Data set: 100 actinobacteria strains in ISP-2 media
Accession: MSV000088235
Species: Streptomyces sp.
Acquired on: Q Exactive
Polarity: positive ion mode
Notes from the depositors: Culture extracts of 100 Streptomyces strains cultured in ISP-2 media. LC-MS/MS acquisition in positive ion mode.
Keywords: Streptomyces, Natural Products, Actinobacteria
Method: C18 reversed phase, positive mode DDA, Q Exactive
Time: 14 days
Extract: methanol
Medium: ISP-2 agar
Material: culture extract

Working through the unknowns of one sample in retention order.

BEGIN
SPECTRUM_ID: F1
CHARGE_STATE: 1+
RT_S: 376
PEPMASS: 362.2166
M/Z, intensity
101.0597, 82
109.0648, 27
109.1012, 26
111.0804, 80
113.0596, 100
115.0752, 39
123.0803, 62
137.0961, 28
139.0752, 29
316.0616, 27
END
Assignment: C17H32NO7+; most likely C17H28O7 as [M+NH4]+. No structure assigned. Confidence 0.75.
Fragment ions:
- 101.0597: C5H9O2+
- 109.0648: C7H9O+
- 109.1012: C8H13+
- 111.0804: C7H11O+
- 113.0596: C6H9O2+
- 115.0752: C6H11O2+
- 123.0803: C8H11O+
- 137.0961: C9H13O+
- 139.0752: C8H11O2+

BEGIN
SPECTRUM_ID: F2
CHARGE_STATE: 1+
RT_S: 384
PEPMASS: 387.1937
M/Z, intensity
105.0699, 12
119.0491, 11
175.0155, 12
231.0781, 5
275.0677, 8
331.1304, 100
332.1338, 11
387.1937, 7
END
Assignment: Mass differences fit C4H8 to 331.1304. Small ions: 105.0699 C8H9+. Ranked ion formulas (unconfirmed): C19H32O6P+ (score 0.24, explains 87%). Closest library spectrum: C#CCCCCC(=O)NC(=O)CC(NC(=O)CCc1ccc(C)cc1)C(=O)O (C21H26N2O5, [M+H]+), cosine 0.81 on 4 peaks; too weak to name it.

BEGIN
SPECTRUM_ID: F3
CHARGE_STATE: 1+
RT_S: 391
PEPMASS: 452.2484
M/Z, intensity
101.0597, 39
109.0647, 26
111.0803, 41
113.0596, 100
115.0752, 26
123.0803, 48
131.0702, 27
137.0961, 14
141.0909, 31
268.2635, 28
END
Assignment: Best ion formula, uncertain: C20H38NO10+. Confidence 0.55.
Fragment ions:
- 101.0597: C5H9O2+
- 109.0647: C7H9O+
- 111.0803: C7H11O+
- 113.0596: C6H9O2+
- 115.0752: C6H11O2+
- 123.0803: C8H11O+
- 131.0702: C6H11O3+
- 137.0961: C9H13O+
- 141.0909: C8H13O2+
- 268.2635: C17H34NO+

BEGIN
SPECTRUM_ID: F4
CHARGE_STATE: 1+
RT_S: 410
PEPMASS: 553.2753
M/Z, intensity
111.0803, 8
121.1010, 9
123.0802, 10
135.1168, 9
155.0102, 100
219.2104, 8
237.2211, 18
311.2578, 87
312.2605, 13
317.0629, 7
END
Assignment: Probably LPI 16:1, C25H47O12P, as [M+H-H2O]+. Confidence 0.71.
Fragment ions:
- 111.0803: C7H11O+
- 121.1010: C9H13+
- 123.0802: C8H11O+
- 135.1168: C10H15+
- 155.0102: C3H8O5P+
- 219.2104: C16H27+
- 237.2211: C16H29O+
- 311.2578: C19H35O3+
- 317.0629: C9H18O10P+

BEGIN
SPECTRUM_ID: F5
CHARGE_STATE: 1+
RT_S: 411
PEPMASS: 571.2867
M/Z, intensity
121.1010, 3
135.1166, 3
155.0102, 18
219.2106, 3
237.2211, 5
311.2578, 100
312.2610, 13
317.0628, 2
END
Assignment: A weak lead: LPI 16:1, C25H47O12P, [M+H]+. Confidence 0.64.
Fragment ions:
- 155.0102: C3H8O5P+
- 237.2211: C16H29O+
- 311.2578: C19H35O3+

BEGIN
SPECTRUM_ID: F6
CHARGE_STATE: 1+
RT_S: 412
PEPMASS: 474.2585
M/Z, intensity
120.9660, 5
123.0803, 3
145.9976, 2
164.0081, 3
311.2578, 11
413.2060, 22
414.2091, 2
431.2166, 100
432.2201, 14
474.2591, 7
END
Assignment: A weak lead: LPE 16:1, C21H42NO7P, [M+Na]+. Confidence 0.52.
Fragment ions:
- 311.2578: C19H35O3+
- 413.2060: C19H35NaO6P+ (loss of C2H7NO)
- 431.2166: C19H37NaO7P+ (loss of C2H5N)
- 474.2591: precursor

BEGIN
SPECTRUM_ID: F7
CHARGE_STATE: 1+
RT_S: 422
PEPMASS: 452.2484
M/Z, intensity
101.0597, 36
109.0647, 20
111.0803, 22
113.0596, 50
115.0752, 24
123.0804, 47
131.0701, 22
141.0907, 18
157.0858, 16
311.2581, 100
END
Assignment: Ranked ion formulas (unconfirmed): C20H38NO10+ (score 0.76, explains 85%). If right, neutral C20H34O10, [M+NH4]+. If C20H38NO10+: assigned ions: 311.2581 C19H35O3+, 157.0858 C8H13O3+, 141.0907 C8H13O2+, 131.0701 C6H11O3+, 123.0804 C8H11O+, 115.0752 C6H11O2+, 113.0596 C6H9O2+, 111.0803 C7H11O+, 109.0647 C7H9O+, 101.0597 C5H9O2+.

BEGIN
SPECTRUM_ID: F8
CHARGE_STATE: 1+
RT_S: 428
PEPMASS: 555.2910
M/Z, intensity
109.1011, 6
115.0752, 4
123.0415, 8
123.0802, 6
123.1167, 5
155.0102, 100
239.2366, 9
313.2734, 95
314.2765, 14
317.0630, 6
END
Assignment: A weak lead: LPI 16:0, C25H49O12P, [M+H-H2O]+. A better scan would help confirm this. Confidence 0.60.
Fragment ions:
- 109.1011: C8H13+
- 115.0752: C6H11O2+
- 123.0802: C8H11O+
- 123.1167: C9H15+
- 155.0102: C3H8O5P+
- 239.2366: C16H31O+
- 313.2734: C19H37O3+
- 317.0630: C9H18O10P+

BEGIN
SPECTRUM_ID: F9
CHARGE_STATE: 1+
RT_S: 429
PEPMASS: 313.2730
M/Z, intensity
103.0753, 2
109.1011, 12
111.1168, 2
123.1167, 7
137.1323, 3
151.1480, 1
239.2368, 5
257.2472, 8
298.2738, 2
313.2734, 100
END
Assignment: A weak lead: MG 16:0, C19H38O4, [M+H-H2O]+. Confidence 0.66.
Fragment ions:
- 103.0753: C5H11O2+
- 109.1011: C8H13+
- 111.1168: C8H15+
- 123.1167: C9H15+
- 137.1323: C10H17+
- 151.1480: C11H19+
- 239.2368: C16H31O+ (loss of C3H6O2)
- 257.2472: C16H33O2+ (loss of C3H4O)
- 313.2734: precursor

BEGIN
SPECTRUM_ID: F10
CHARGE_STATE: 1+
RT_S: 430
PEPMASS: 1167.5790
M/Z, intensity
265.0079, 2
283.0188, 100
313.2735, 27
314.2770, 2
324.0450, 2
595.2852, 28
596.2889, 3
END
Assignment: A weak lead: LPI 16:0, C25H49O12P, [2M+Na]+. This ion alone may not settle the call. Confidence 0.57.
Fragment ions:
- 283.0188: C6H13NaO9P+
- 313.2735: C19H37O3+

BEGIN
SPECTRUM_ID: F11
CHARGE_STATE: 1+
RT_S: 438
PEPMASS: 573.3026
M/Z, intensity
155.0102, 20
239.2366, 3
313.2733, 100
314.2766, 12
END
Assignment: Probably LPI 16:0, C25H49O12P, as [M+H]+. Confidence 0.90.
Fragment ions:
- 155.0102: C3H8O5P+
- 313.2733: C19H37O3+

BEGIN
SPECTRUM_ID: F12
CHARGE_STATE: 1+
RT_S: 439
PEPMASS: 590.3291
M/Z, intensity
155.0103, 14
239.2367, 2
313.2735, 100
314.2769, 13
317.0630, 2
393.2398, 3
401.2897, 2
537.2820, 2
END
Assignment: Probably LPI 16:0, C25H49O12P, as [M+NH4]+. Confidence 0.78.
Fragment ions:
- 155.0103: C3H8O5P+
- 313.2735: C19H37O3+

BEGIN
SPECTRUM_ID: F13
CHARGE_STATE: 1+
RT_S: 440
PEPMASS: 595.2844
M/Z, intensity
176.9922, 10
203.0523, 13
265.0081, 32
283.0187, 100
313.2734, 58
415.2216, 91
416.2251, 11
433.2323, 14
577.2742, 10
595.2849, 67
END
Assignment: Probably LPI 16:0, C25H49O12P, as [M+Na]+. Confidence 0.83.
Fragment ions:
- 176.9922: C3H7NaO5P+
- 203.0523: C6H12NaO6+
- 265.0081: C6H11NaO8P+
- 283.0187: C6H13NaO9P+
- 313.2734: C19H37O3+
- 415.2216: C19H37NaO6P+
- 433.2323: C19H39NaO7P+
- 577.2742: C25H47NaO11P+ (loss of H2O)
- 595.2849: precursor

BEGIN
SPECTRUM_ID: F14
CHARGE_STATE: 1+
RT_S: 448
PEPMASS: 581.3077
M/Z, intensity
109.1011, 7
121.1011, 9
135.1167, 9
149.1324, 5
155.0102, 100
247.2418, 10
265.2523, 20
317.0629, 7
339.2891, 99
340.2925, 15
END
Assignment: C29H45N2O10+; most likely C29H44N2O10 as [M+H]+. No structure assigned. Class: Carboxylic acids and derivatives. A better scan would help confirm this. Confidence 0.86.
Fragment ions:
- 109.1011: C8H13+
- 121.1011: C9H13+
- 135.1167: C10H15+
- 149.1324: C11H17+
- 247.2418: C18H31+
- 265.2523: C18H33O+
- 317.0629: C11H13N2O9+
- 339.2891: C21H39O3+

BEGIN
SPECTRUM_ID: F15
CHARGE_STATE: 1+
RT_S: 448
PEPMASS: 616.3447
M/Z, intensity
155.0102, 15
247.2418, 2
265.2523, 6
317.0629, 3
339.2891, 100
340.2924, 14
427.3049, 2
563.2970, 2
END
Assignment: Probably LPI 18:1, C27H51O12P, as [M+NH4]+. This ion alone may not settle the call. Confidence 0.88.
Fragment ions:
- 155.0102: C3H8O5P+
- 265.2523: C18H33O+
- 339.2891: C21H39O3+
